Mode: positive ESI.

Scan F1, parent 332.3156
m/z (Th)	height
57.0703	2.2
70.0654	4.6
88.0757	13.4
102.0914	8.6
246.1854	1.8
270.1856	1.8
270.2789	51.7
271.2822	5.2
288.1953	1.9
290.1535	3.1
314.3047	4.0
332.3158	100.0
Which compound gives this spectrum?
Ion C19H42NO3+, likely [M+H]+ of C19H41NO3; structure open. Estimated probability 0.89. Elutes at 223 s.
Annotated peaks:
  57.0703 = C4H9+
  70.0654 = C4H8N+
  88.0757 = C4H10NO+
  102.0914 = C5H12NO+
  270.2789 = C17H36NO+ (C2H6O2 lost)
  314.3047 = C19H40NO2+ (H2O lost)
  332.3158 = C19H42NO3+ precursor
Chance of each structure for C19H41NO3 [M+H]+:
  20% CCCCCCCCCCCCCN(CCO)CCOCCO (in silico)
  80% none of these

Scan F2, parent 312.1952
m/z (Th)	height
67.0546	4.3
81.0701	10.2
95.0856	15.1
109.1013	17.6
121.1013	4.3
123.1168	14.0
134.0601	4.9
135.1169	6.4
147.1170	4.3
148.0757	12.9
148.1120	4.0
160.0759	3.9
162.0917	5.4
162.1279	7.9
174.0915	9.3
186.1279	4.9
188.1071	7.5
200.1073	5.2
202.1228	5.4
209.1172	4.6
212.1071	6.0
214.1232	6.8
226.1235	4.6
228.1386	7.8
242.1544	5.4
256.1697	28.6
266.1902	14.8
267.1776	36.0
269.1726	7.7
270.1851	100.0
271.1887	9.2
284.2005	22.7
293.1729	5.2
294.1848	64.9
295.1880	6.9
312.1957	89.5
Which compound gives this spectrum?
Best ion formula, uncertain: C20H26NO2+. Estimated probability 0.72. Elutes at 228 s.
Annotated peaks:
  67.0546 = C5H7+
  81.0701 = C6H9+
  95.0856 = C7H11+
  109.1013 = C8H13+
  121.1013 = C9H13+
  123.1168 = C9H15+
  134.0601 = C8H8NO+
  135.1169 = C10H15+
  147.1170 = C11H15+
  148.0757 = C9H10NO+
  148.1120 = C10H14N+
  162.0917 = C10H12NO+
  162.1279 = C11H16N+
  174.0915 = C11H12NO+
  186.1279 = C13H16N+
  188.1071 = C12H14NO+
  200.1073 = C13H14NO+
  202.1228 = C13H16NO+
  212.1071 = C14H14NO+
  214.1232 = C14H16NO+ (C6H10O lost)
  226.1235 = C15H16NO+ (C5H10O lost)
  228.1386 = C15H18NO+ (C5H8O lost)
  242.1544 = C16H20NO+ (C4H6O lost)
  256.1697 = C17H22NO+ (C3H4O lost)
  266.1902 = C19H24N+ (CH2O2 lost)
  270.1851 = C18H24NO+ (C2H2O lost)
  284.2005 = C19H26NO+ (CO lost)
  294.1848 = C20H24NO+ (H2O lost)
  312.1957 = C20H26NO2+ precursor

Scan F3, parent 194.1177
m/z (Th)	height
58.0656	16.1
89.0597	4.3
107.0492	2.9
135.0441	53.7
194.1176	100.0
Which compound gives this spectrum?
Ion C11H16NO2+, likely [M]+ of C11H16NO2; structure open. Estimated probability 0.87. Elutes at 230 s.
Annotated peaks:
  58.0656 = C3H8N+
  107.0492 = C7H7O+ (C4H9NO lost)
  135.0441 = C8H7O2+ (C3H9N lost)
  194.1176 = C11H16NO2+ precursor
Chance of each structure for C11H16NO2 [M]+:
  57% (4-carboxyphenyl)methyl-trimethylazanium, C[N+](C)(C)Cc1ccc(C(=O)O)cc1
  6% (3-carboxyphenyl)methyl-trimethylazanium, C[N+](C)(C)Cc1cccc(C(=O)O)c1
  37% none of these

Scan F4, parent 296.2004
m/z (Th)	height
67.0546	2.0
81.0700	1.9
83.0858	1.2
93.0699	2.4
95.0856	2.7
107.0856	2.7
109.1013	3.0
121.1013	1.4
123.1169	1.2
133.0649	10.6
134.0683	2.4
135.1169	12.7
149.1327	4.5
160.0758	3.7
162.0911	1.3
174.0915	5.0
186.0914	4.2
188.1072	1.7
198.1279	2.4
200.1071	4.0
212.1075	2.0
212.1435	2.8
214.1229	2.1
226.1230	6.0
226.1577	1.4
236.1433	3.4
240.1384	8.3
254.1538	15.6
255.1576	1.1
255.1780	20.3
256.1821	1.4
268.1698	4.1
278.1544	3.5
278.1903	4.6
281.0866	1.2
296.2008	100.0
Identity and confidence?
Neutral losses: H2O to 278.1903, C2H4 to 268.1698, C3H6 to 254.1538, C4H8 to 240.1384. Fragments with one fitting formula: 149.1327 C11H17+, 135.1169 C10H15+, 123.1169 C9H15+, 121.1013 C9H13+, 109.1013 C8H13+, 107.0856 C8H11+, 95.0856 C7H11+, 93.0699 C7H9+, 83.0858 C6H11+, 81.0700 C6H9+, 67.0546 C5H7+. Elutes at 231 s.

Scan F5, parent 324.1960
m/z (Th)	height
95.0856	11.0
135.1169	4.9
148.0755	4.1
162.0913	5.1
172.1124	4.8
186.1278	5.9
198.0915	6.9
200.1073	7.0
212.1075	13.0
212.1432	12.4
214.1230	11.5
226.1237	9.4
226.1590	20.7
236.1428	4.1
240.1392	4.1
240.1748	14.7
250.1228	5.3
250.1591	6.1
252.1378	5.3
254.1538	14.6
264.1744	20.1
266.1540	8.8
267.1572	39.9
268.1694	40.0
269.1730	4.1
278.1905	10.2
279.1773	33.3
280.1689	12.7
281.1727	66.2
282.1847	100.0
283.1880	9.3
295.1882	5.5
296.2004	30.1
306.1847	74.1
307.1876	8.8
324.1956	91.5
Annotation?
Ion C21H26NO2+, likely [M+H]+ of C21H25NO2; structure open. Estimated probability 0.84. Elutes at 233 s.
Annotated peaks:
  95.0856 = C7H11+
  135.1169 = C10H15+
  148.0755 = C9H10NO+
  162.0913 = C10H12NO+
  172.1124 = C12H14N+
  186.1278 = C13H16N+
  198.0915 = C13H12NO+
  200.1073 = C13H14NO+
  212.1075 = C14H14NO+
  212.1432 = C15H18N+
  214.1230 = C14H16NO+
  226.1237 = C15H16NO+ (C6H10O lost)
  226.1590 = C16H20N+ (C5H6O2 lost)
  236.1428 = C17H18N+ (C4H8O2 lost)
  240.1392 = C16H18NO+ (C5H8O lost)
  240.1748 = C17H22N+ (C4H4O2 lost)
  250.1228 = C17H16NO+ (C4H10O lost)
  250.1591 = C18H20N+ (C3H6O2 lost)
  252.1378 = C17H18NO+ (C4H8O lost)
  254.1538 = C17H20NO+ (C4H6O lost)
  264.1744 = C19H22N+ (C2H4O2 lost)
  266.1540 = C18H20NO+ (C3H6O lost)
  268.1694 = C18H22NO+ (C3H4O lost)
  278.1905 = C20H24N+ (CH2O2 lost)
  280.1689 = C19H22NO+ (C2H4O lost)
  282.1847 = C19H24NO+ (C2H2O lost)
  296.2004 = C20H26NO+ (CO lost)
  306.1847 = C21H24NO+ (H2O lost)
  324.1956 = C21H26NO2+ precursor

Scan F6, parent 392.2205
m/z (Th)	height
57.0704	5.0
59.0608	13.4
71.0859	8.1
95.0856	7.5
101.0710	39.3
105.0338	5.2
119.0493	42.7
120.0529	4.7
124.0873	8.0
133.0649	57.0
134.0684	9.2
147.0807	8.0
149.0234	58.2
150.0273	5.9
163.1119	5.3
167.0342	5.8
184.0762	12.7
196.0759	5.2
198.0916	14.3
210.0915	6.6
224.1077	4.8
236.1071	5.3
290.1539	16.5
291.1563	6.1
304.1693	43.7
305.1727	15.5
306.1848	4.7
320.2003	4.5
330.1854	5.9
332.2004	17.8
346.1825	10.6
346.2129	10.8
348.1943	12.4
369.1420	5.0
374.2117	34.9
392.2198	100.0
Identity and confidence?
Formula candidates: C17H34N3O5S+ (score 0.10, explains 92%). Neutral losses: C2H4O2 to 332.2004. Fragments with one fitting formula: 163.1119 C11H15O+, 101.0710 C4H9N2O+, 95.0856 C7H11+, 71.0859 C5H11+, 59.0608 C2H7N2+, 57.0704 C4H9+. Elutes at 240 s.

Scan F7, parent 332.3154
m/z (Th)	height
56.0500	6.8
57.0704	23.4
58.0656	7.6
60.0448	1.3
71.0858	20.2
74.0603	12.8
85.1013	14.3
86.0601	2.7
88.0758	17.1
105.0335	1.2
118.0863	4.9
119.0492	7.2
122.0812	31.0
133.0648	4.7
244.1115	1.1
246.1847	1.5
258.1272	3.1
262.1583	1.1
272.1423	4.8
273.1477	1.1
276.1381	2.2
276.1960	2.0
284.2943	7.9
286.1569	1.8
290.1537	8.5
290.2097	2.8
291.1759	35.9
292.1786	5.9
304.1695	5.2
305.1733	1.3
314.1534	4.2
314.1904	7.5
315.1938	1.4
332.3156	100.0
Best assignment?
Best ion formula, uncertain: C19H42NO3+. This scan alone may not settle the call. Estimated probability 0.84. Elutes at 240 s.
Annotated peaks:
  56.0500 = C3H6N+
  57.0704 = C4H9+
  58.0656 = C3H8N+
  71.0858 = C5H11+
  74.0603 = C3H8NO+
  85.1013 = C6H13+
  86.0601 = C4H8NO+
  88.0758 = C4H10NO+
  118.0863 = C5H12NO2+
  122.0812 = C4H12NO3+
  284.2943 = C18H38NO+ (CH4O2 lost)
  332.3156 = C19H42NO3+ precursor

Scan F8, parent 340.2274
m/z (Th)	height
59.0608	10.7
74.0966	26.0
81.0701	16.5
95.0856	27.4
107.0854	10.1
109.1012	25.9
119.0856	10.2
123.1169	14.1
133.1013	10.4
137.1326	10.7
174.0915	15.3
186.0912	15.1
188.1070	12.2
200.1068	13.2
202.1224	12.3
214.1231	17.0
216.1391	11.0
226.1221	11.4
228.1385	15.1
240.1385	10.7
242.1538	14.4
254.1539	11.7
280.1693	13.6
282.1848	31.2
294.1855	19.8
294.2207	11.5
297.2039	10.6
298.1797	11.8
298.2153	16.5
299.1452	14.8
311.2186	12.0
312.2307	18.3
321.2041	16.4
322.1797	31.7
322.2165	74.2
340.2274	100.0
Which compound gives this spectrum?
Ion C22H30NO2+, likely [M+H]+ of C22H29NO2; structure open. Estimated probability 0.85. Elutes at 240 s.
Annotated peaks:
  74.0966 = C4H12N+
  81.0701 = C6H9+
  95.0856 = C7H11+
  107.0854 = C8H11+
  109.1012 = C8H13+
  119.0856 = C9H11+
  123.1169 = C9H15+
  133.1013 = C10H13+
  137.1326 = C10H17+
  174.0915 = C11H12NO+
  186.0912 = C12H12NO+
  188.1070 = C12H14NO+
  200.1068 = C13H14NO+
  202.1224 = C13H16NO+
  214.1231 = C14H16NO+
  216.1391 = C14H18NO+
  226.1221 = C15H16NO+
  228.1385 = C15H18NO+
  240.1385 = C16H18NO+
  242.1538 = C16H20NO+ (C6H10O lost)
  254.1539 = C17H20NO+ (C5H10O lost)
  280.1693 = C19H22NO+ (C3H8O lost)
  282.1848 = C19H24NO+ (C3H6O lost)
  294.1855 = C20H24NO+ (C2H6O lost)
  294.2207 = C21H28N+ (CH2O2 lost)
  298.1797 = C19H24NO2+ (C3H6 lost)
  322.2165 = C22H28NO+ (H2O lost)
  340.2274 = C22H30NO2+ precursor

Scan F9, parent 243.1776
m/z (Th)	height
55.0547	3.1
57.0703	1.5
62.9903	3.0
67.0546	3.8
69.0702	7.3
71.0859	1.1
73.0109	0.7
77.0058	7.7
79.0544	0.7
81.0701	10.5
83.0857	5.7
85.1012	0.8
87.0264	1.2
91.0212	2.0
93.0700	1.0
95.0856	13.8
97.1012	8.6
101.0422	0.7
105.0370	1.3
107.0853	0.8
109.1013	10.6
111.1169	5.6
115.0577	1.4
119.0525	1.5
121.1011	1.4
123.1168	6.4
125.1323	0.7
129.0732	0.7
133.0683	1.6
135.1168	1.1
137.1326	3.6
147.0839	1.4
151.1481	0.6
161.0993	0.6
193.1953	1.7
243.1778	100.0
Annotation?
Best ion formula, uncertain: C14H27OS+. This scan alone may not settle the call. Estimated probability 0.88. Elutes at 240 s.
Annotated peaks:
  55.0547 = C4H7+
  57.0703 = C4H9+
  62.9903 = CH3OS+
  67.0546 = C5H7+
  69.0702 = C5H9+
  71.0859 = C5H11+
  73.0109 = C3H5S+
  77.0058 = C2H5OS+
  79.0544 = C6H7+
  81.0701 = C6H9+
  83.0857 = C6H11+
  85.1012 = C6H13+
  87.0264 = C4H7S+
  91.0212 = C3H7OS+
  93.0700 = C7H9+
  95.0856 = C7H11+
  97.1012 = C7H13+
  101.0422 = C5H9S+
  105.0370 = C4H9OS+
  107.0853 = C8H11+
  109.1013 = C8H13+
  111.1169 = C8H15+
  115.0577 = C6H11S+
  119.0525 = C5H11OS+
  121.1011 = C9H13+
  123.1168 = C9H15+
  125.1323 = C9H17+
  129.0732 = C7H13S+
  133.0683 = C6H13OS+
  135.1168 = C10H15+
  137.1326 = C10H17+
  147.0839 = C7H15OS+ (C7H12 lost)
  151.1481 = C11H19+ (C3H8OS lost)
  161.0993 = C8H17OS+ (C6H10 lost)
  193.1953 = C14H25+ (H2OS lost)
  243.1778 = C14H27OS+ precursor

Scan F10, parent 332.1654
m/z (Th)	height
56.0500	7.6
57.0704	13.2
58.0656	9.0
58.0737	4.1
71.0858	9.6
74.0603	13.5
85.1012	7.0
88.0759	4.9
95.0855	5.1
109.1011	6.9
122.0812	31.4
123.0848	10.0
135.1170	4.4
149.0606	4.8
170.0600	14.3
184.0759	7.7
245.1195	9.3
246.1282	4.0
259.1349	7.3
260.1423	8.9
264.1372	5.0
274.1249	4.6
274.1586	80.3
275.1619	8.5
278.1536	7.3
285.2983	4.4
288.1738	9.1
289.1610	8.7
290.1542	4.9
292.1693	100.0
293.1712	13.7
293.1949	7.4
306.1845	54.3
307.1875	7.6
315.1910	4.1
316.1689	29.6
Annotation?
Fragments with one fitting formula: 122.0812 C4H12NO3+, 109.1011 C8H13+, 95.0855 C7H11+, 85.1012 C6H13+, 74.0603 C3H8NO+, 71.0858 C5H11+, 58.0656 C3H8N+, 57.0704 C4H9+, 56.0500 C3H6N+. Elutes at 243 s.

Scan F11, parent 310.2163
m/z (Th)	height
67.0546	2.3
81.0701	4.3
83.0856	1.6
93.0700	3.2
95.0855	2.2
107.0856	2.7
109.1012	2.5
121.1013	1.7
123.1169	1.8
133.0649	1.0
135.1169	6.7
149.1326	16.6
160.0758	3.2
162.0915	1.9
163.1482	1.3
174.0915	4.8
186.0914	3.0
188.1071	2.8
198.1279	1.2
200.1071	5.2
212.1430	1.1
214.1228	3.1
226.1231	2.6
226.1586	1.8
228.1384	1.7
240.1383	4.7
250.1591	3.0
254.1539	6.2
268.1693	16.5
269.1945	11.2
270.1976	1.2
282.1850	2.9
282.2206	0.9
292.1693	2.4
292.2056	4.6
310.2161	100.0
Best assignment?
Best ion formula, uncertain: C21H28NO+. Estimated probability 0.85. Elutes at 245 s.
Annotated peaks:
  67.0546 = C5H7+
  81.0701 = C6H9+
  83.0856 = C6H11+
  93.0700 = C7H9+
  95.0855 = C7H11+
  107.0856 = C8H11+
  109.1012 = C8H13+
  121.1013 = C9H13+
  123.1169 = C9H15+
  133.0649 = C9H9O+
  135.1169 = C10H15+
  149.1326 = C11H17+
  160.0758 = C10H10NO+
  162.0915 = C10H12NO+
  163.1482 = C12H19+
  174.0915 = C11H12NO+
  186.0914 = C12H12NO+
  188.1071 = C12H14NO+
  198.1279 = C14H16N+
  200.1071 = C13H14NO+
  212.1430 = C15H18N+ (C6H10O lost)
  214.1228 = C14H16NO+ (C7H12 lost)
  226.1231 = C15H16NO+ (C6H12 lost)
  226.1586 = C16H20N+ (C5H8O lost)
  228.1384 = C15H18NO+ (C6H10 lost)
  240.1383 = C16H18NO+ (C5H10 lost)
  250.1591 = C18H20N+ (C3H8O lost)
  254.1539 = C17H20NO+ (C4H8 lost)
  268.1693 = C18H22NO+ (C3H6 lost)
  282.1850 = C19H24NO+ (C2H4 lost)
  282.2206 = C20H28N+ (CO lost)
  292.2056 = C21H26N+ (H2O lost)
  310.2161 = C21H28NO+ precursor

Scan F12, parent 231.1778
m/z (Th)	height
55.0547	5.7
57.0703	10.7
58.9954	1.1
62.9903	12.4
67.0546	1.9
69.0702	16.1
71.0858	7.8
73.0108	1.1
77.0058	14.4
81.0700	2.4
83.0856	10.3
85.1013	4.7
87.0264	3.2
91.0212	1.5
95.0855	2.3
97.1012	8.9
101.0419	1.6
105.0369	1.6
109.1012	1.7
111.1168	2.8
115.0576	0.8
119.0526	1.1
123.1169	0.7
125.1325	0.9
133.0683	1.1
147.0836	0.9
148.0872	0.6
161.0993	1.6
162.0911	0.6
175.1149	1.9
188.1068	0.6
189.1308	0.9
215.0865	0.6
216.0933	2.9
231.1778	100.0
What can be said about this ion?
Ion C13H27OS+, likely [M+H]+ of C13H26OS; structure open. Estimated probability 0.76. Elutes at 247 s.
Annotated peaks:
  55.0547 = C4H7+
  57.0703 = C4H9+
  58.9954 = C2H3S+
  62.9903 = CH3OS+
  67.0546 = C5H7+
  69.0702 = C5H9+
  71.0858 = C5H11+
  73.0108 = C3H5S+
  77.0058 = C2H5OS+
  81.0700 = C6H9+
  83.0856 = C6H11+
  85.1013 = C6H13+
  87.0264 = C4H7S+
  91.0212 = C3H7OS+
  95.0855 = C7H11+
  97.1012 = C7H13+
  101.0419 = C5H9S+
  105.0369 = C4H9OS+
  109.1012 = C8H13+
  111.1168 = C8H15+
  115.0576 = C6H11S+
  119.0526 = C5H11OS+
  123.1169 = C9H15+
  125.1325 = C9H17+
  133.0683 = C6H13OS+ (C7H14 lost)
  147.0836 = C7H15OS+ (C6H12 lost)
  161.0993 = C8H17OS+ (C5H10 lost)
  175.1149 = C9H19OS+ (C4H8 lost)
  189.1308 = C10H21OS+ (C3H6 lost)
  231.1778 = C13H27OS+ precursor
Chance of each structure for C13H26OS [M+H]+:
  11% 1-sulfinyltridecane, CCCCCCCCCCCCC=S=O
  89% none of these

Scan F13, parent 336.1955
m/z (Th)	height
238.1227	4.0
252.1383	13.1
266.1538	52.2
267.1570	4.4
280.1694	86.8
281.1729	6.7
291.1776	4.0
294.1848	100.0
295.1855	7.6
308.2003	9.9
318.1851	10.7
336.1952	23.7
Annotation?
Best ion formula, uncertain: C22H26NO2+. Estimated probability 0.82. Elutes at 248 s.
Annotated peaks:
  238.1227 = C16H16NO+ (C6H10O lost)
  252.1383 = C17H18NO+ (C5H8O lost)
  266.1538 = C18H20NO+ (C4H6O lost)
  280.1694 = C19H22NO+ (C3H4O lost)
  294.1848 = C20H24NO+ (C2H2O lost)
  308.2003 = C21H26NO+ (CO lost)
  318.1851 = C22H24NO+ (H2O lost)
  336.1952 = C22H26NO2+ precursor

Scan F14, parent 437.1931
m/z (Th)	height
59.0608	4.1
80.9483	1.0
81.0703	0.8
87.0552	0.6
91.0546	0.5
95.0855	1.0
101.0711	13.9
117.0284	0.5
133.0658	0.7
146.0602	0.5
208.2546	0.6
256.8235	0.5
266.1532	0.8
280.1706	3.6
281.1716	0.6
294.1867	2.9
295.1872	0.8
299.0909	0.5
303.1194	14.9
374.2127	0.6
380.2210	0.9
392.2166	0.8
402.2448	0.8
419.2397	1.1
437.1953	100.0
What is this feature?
Best ion formula, uncertain: C24H30NaO6+. This scan alone may not settle the call. Elutes at 249 s.

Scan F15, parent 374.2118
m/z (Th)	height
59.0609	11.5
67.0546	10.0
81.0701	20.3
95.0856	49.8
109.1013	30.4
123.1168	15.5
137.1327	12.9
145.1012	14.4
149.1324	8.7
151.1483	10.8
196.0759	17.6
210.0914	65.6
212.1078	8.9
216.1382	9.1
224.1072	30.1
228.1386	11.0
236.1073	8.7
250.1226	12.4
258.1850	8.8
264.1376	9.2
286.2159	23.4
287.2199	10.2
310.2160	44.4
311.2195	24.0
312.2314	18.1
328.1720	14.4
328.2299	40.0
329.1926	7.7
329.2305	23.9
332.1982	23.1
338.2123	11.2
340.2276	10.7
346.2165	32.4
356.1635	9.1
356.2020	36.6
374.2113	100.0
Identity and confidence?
Formula candidates: C25H28NO2+ (score 0.87, explains 72%). The first would be C25H27NO2 as [M+H]+. Under C25H28NO2+: peaks explained: 356.2020 C25H26NO+, 346.2165 C24H28NO+, 264.1376 C18H18NO+, 258.1850 C17H24NO+, 250.1226 C17H16NO+, 236.1073 C16H14NO+, 228.1386 C15H18NO+, 224.1072 C15H14NO+, 216.1382 C14H18NO+, 212.1078 C14H14NO+, 210.0914 C14H12NO+, 196.0759 C13H10NO+, 151.1483 C11H19+, 149.1324 C11H17+, 145.1012 C11H13+, 137.1327 C10H17+, 123.1168 C9H15+, 109.1013 C8H13+, 95.0856 C7H11+, 81.0701 C6H9+, 67.0546 C5H7+. Neutral losses: H2O to 356.2020, CO to 346.2165. Elutes at 250 s.

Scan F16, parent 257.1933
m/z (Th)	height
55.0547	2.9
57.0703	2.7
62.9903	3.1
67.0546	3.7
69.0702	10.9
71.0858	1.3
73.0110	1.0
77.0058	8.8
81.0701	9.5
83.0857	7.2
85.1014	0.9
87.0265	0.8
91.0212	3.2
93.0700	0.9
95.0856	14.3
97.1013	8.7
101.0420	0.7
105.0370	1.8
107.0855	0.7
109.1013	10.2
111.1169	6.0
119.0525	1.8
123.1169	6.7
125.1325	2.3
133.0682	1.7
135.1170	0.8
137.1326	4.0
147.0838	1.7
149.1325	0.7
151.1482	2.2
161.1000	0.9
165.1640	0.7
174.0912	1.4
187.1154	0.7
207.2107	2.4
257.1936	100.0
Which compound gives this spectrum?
Formula candidates: C15H29OS+ (score 0.90, explains 100%). Under C15H29OS+: peaks explained: 207.2107 C15H27+, 187.1154 C10H19OS+, 165.1640 C12H21+, 161.1000 C8H17OS+, 151.1482 C11H19+, 149.1325 C11H17+, 147.0838 C7H15OS+, 137.1326 C10H17+, 135.1170 C10H15+, 133.0682 C6H13OS+, 125.1325 C9H17+, 123.1169 C9H15+, 119.0525 C5H11OS+, 111.1169 C8H15+, 109.1013 C8H13+, 107.0855 C8H11+, 105.0370 C4H9OS+, 101.0420 C5H9S+, 97.1013 C7H13+, 95.0856 C7H11+, 93.0700 C7H9+, 91.0212 C3H7OS+, 87.0265 C4H7S+, 85.1014 C6H13+, 83.0857 C6H11+, 81.0701 C6H9+, 77.0058 C2H5OS+, 73.0110 C3H5S+, 71.0858 C5H11+, 69.0702 C5H9+, 67.0546 C5H7+, 62.9903 CH3OS+, 57.0703 C4H9+, 55.0547 C4H7+. Elutes at 256 s.

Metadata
Source given for the study: environmental samples
Mass spectrometer: Q Exactive
Preparation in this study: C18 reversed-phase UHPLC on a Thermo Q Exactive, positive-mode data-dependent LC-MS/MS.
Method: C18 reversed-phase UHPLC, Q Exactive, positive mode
Data set: EMP 500 Metabolomics
Keywords: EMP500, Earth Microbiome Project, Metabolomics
